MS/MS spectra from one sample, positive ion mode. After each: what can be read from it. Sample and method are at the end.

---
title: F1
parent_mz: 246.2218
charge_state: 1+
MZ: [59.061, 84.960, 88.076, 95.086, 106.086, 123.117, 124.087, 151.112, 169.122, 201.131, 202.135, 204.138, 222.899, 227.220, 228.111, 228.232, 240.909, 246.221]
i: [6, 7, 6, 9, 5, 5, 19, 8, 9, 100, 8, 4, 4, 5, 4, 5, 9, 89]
No formula scored well. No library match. It comes off at 3.1 min.

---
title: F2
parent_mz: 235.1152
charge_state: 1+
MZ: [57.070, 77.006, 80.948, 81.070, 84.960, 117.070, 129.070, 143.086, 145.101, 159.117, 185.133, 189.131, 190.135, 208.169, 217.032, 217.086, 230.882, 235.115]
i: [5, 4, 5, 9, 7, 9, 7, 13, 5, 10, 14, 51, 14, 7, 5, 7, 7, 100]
Ion formula C14H19OS+; adduct and structure open. This scan alone may not settle the call. It comes off at 3.1 min.

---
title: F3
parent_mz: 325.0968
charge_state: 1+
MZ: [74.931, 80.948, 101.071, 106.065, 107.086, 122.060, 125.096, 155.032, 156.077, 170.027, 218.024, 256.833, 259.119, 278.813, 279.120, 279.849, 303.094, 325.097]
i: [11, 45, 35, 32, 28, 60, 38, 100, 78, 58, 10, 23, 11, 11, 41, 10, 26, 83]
Ion formula probably C13H17N4O4S+. Confidence 0.55. It comes off at 3.0 min.
Peak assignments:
  325.097 = C13H17N4O4S+ (precursor)
  279.120 = C13H17N3O4+•
  259.119 = C13H15N4O2+
  218.024 = C6H8N3O4S+
  170.027 = C7H8NO2S+
  156.077 = C6H10N3O2+
  155.032 = C5H5N3O3+•
  125.096 = C8H13O+
  122.060 = C7H8NO+
  107.086 = C8H11+
  106.065 = C7H8N+
  101.071 = C4H9N2O+

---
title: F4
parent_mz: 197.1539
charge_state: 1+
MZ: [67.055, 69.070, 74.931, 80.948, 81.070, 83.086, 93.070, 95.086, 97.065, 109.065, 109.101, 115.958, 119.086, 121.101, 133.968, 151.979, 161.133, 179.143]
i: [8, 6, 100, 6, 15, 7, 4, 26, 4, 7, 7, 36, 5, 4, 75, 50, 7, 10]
Ion formula C12H21O2+; adduct and structure open. Much of the strong signal is not assigned to this ion. It comes off at 3.0 min.

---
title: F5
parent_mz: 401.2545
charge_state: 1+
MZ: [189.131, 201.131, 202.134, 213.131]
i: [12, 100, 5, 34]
Possibly a dimer of the ion at 201.131. Candidate ion formulas, none certain: C22H41O2S2+ 0.26. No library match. It comes off at 2.9 min.

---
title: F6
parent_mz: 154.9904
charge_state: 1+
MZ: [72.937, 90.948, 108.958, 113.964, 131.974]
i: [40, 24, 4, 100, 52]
Reads as inorganic or metal-containing ion. Confidence 0.80. It comes off at 3.1 min.

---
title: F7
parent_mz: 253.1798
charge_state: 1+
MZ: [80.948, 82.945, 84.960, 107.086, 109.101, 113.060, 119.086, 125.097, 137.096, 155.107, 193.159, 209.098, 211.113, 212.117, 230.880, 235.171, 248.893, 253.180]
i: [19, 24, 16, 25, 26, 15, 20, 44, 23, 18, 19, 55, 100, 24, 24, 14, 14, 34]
Ion C15H25O3+, likely [M+H]+ of C15H24O3; structure open. Confidence 0.91. It comes off at 2.9 min.
Peak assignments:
  253.180 = C15H25O3+ (precursor)
  235.171 = C15H23O2+
  193.159 = C13H21O+
  155.107 = C9H15O2+
  137.096 = C9H13O+
  125.097 = C8H13O+
  119.086 = C9H11+
  113.060 = C6H9O2+
  109.101 = C8H13+
  107.086 = C8H11+

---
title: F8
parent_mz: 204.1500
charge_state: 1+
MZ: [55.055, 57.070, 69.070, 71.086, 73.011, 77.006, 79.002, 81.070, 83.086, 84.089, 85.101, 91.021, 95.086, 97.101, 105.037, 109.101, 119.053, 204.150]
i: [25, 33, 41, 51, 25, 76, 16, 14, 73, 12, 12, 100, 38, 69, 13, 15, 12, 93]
Ion C11H23OS+, likely [M+H]+ of C11H22OS; structure open. The selected precursor is its M+1 isotope peak. Confidence 0.70. It comes off at 3.1 min.

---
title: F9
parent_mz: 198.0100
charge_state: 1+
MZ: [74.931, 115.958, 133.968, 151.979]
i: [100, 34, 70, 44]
Reads as inorganic or metal-containing ion. Confidence 0.80. It comes off at 3.1 min.

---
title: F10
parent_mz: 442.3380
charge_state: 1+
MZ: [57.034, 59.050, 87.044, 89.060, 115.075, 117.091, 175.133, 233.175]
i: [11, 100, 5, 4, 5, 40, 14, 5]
[M+NH4]+ of C21H44O8, probably PPG (7), CC(O)COC(C)COC(C)COC(C)COC(C)COC(C)COC(C)CO. Confidence 0.86. It comes off at 3.0 min.
Chance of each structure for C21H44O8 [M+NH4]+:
  PPG (7), CC(O)COC(C)COC(C)COC(C)COC(C)COC(C)COC(C)CO (0.86)
  CC(O)COCC(C)OCC(C)OCC(C)OCC(C)OCC(C)OCC(C)O (0.03)
  other (0.11)
Peak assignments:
  233.175 = C12H25O4+
  175.133 = C9H19O3+
  117.091 = C6H13O2+
  115.075 = C6H11O2+
  89.060 = C4H9O2+ (piece *COC(C)CO)
  87.044 = C4H7O2+
  59.050 = C3H7O+
  57.034 = C3H5O+

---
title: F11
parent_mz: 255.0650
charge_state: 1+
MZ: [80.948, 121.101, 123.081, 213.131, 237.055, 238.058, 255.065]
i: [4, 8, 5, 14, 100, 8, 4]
Mass differences fit H2O to 237.055. Candidate ion formulas, none certain: C15H11O4+ 0.92; C10H16NaO4S+ 0.08. The first would be C15H10O4 as [M+H]+. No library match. It comes off at 3.1 min.

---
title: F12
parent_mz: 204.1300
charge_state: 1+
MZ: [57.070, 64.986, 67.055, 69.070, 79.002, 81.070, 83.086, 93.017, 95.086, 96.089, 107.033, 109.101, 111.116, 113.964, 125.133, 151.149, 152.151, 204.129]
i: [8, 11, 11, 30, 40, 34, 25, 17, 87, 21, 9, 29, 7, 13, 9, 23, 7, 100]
No formula scored well. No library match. It comes off at 3.0 min.

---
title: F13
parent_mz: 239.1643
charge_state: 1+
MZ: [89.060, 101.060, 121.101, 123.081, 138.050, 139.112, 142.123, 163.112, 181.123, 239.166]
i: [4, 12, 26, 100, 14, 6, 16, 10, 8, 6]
Ion C14H23O3+, likely [M+H]+ of C14H22O3; structure open. Confidence 0.84. It comes off at 2.9 min.
Peak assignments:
  239.166 = C14H23O3+ (precursor)
  181.123 = C11H17O2+
  163.112 = C11H15O+
  139.112 = C9H15O+
  123.081 = C8H11O+
  121.101 = C9H13+
  101.060 = C5H9O2+

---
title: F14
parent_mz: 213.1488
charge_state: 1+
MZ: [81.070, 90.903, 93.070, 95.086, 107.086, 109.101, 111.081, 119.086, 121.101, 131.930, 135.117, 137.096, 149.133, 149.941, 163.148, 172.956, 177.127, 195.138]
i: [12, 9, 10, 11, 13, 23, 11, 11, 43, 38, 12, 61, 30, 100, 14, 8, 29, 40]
Ion C12H21O3+, likely [M+H]+ of C12H20O3; structure open. Confidence 0.86. It comes off at 2.9 min.
Peak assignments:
  195.138 = C12H19O2+
  177.127 = C12H17O+
  149.133 = C11H17+
  137.096 = C9H13O+
  135.117 = C10H15+
  121.101 = C9H13+
  119.086 = C9H11+
  111.081 = C7H11O+
  109.101 = C8H13+
  107.086 = C8H11+
  95.086 = C7H11+
  93.070 = C7H9+
  81.070 = C6H9+

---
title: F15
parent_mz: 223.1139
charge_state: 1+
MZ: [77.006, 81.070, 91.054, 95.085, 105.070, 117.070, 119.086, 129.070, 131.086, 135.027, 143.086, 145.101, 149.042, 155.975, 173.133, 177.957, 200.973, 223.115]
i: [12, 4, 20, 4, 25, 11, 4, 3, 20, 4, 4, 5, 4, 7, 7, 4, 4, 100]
No formula scored well. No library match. It comes off at 3.0 min.

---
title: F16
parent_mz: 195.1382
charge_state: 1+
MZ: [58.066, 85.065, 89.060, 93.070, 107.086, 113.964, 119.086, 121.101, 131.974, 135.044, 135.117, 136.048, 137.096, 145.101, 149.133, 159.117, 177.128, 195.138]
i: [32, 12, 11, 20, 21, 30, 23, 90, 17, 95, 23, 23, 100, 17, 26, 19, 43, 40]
Ion formula C12H19O2+; adduct and structure open. This scan alone may not settle the call. Confidence 0.94. It comes off at 2.9 min.
Chance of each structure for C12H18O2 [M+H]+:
  Cnidilide, CCCCC1OC(=O)C2C=CCCC12 (0.24)
  methyl (1E,9E)-cyclodeca-1,9-diene-1-carboxylate, COC(=O)C1=CCCCCCCC=C1 (0.03)
  other (0.73)
Peak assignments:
  195.138 = C12H19O2+ (precursor)
  177.128 = C12H17O+
  159.117 = C12H15+
  149.133 = C11H17+
  145.101 = C11H13+
  137.096 = C9H13O+
  135.117 = C10H15+
  121.101 = C9H13+
  119.086 = C9H11+
  107.086 = C8H11+
  93.070 = C7H9+
  85.065 = C5H9O+

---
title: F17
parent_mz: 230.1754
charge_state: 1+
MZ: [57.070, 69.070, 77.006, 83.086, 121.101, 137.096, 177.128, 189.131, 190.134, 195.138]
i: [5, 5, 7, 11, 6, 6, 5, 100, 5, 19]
Ion C12H24NO3+, likely [M+NH4]+ of C12H20O3; structure open. Much of the strong signal is not assigned to this ion. It comes off at 2.9 min.

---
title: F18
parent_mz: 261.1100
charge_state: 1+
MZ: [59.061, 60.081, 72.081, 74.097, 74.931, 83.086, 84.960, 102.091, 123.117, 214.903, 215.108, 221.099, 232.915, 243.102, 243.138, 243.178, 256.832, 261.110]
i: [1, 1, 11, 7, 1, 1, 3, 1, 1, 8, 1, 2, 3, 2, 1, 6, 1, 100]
Ion formula probably C13H18NaO4+. This scan alone may not settle the call. It comes off at 3.0 min.

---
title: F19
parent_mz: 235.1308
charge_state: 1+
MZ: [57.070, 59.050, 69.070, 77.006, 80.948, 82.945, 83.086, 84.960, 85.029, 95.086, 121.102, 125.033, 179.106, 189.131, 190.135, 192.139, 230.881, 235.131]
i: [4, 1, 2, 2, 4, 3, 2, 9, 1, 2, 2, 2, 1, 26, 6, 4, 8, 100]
Ion formula C12H20NaO3+; adduct and structure open. This ion alone may not settle the call. It comes off at 2.8 min.

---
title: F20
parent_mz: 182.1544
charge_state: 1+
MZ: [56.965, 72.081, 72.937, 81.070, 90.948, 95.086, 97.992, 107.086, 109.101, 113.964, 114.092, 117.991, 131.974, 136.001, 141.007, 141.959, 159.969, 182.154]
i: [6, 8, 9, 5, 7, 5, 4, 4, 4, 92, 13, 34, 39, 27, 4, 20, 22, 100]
Ion formula probably C11H20NO+. This ion alone may not settle the call. Much of the strong signal is not assigned to this ion. It comes off at 3.0 min.

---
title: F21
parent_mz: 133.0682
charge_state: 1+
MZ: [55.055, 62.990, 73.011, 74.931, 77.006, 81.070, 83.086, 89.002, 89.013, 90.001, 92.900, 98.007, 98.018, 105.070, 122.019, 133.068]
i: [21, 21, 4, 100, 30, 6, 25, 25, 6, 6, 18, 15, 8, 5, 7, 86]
Ion formula probably C6H13OS+. It comes off at 2.9 min.

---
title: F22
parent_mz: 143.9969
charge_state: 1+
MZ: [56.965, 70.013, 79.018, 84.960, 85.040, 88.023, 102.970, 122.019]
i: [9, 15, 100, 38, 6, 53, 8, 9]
No formula scored well. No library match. It comes off at 3.1 min.

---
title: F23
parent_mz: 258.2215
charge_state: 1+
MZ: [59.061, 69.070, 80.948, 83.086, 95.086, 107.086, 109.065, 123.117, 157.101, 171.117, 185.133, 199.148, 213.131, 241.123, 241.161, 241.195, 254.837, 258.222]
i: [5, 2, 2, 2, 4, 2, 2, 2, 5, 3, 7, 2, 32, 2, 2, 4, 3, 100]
Ion formula probably C18H28N+. Possibly formed in the source. It comes off at 3.1 min.

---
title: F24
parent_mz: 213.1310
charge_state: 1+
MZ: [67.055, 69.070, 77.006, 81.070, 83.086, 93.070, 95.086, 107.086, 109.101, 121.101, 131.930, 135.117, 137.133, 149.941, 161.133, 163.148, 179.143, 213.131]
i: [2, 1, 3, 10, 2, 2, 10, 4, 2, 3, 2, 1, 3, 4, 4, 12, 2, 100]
Ion C12H21OS+, likely [M+H]+ of C12H20OS; structure open. This scan alone may not settle the call. Confidence 0.71. It comes off at 3.0 min.
Peak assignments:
  213.131 = C12H21OS+ (precursor)
  179.143 = C12H19O+
  163.148 = C12H19+
  161.133 = C12H17+
  137.133 = C10H17+
  135.117 = C10H15+
  121.101 = C9H13+
  109.101 = C8H13+
  107.086 = C8H11+
  95.086 = C7H11+
  93.070 = C7H9+
  83.086 = C6H11+
  81.070 = C6H9+
  77.006 = C2H5OS+
  69.070 = C5H9+
  67.055 = C5H7+

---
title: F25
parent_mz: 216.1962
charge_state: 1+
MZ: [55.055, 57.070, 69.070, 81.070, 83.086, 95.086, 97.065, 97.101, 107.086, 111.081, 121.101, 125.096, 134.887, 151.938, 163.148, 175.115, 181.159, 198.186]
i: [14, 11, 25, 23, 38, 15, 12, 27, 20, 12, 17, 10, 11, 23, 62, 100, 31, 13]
Ion C12H26NO2+, likely [M+H]+ of C12H25NO2; structure open. Confidence 0.84. It comes off at 2.8 min.
Chance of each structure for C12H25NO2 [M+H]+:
  12-hydroxydodecanamide, NC(=O)CCCCCCCCCCCO (0.16)
  12-Aminododecanoic acid, NCCCCCCCCCCCC(=O)O (0.04)
  other (0.80)
Peak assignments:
  198.186 = C12H24NO+
  181.159 = C12H21O+
  163.148 = C12H19+
  121.101 = C9H13+
  111.081 = C7H11O+
  107.086 = C8H11+
  97.101 = C7H13+
  97.065 = C6H9O+
  95.086 = C7H11+
  83.086 = C6H11+
  81.070 = C6H9+
  69.070 = C5H9+
  57.070 = C4H9+
  55.055 = C4H7+

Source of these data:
Source given for the study: environmental samples
Acquired on: Q Exactive
Preparation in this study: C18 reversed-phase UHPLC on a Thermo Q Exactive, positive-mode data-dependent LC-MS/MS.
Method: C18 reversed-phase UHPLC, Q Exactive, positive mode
Title: EMP 500 Metabolomics
Tags: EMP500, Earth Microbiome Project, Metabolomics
